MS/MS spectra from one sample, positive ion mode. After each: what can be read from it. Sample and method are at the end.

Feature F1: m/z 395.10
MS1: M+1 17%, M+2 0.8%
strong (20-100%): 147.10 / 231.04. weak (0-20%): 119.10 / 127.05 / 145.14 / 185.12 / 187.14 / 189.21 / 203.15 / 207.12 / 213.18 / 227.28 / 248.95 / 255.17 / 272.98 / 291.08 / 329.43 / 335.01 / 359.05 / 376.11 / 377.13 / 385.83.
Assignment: Tentative composition C18H19O10+. This spectrum alone may not be enough to confirm it. Observed at 20.0 min. Collision energy 35.

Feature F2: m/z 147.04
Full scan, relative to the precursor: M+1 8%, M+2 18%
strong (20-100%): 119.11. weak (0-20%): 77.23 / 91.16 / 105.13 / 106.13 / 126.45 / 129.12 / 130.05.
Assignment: Tentative composition C9H7O2+. This spectrum alone may not be enough to confirm it. Observed at 20.2 min. Collision energy 35.

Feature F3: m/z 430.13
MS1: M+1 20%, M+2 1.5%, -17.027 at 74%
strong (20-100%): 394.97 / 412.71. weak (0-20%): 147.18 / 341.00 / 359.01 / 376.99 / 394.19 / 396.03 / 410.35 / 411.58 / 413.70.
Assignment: Tentative composition C18H24NO11+. This spectrum alone may not be enough to confirm it. Observed at 20.8 min. Collision energy 35.

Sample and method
Listed for the study as a whole: Physcomitrium patens, blank sample
Mass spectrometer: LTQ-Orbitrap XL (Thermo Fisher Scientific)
Sample: organism: Physcomitrium patens; strain: Gransden; tissue: gametophore; treatment: control
Study: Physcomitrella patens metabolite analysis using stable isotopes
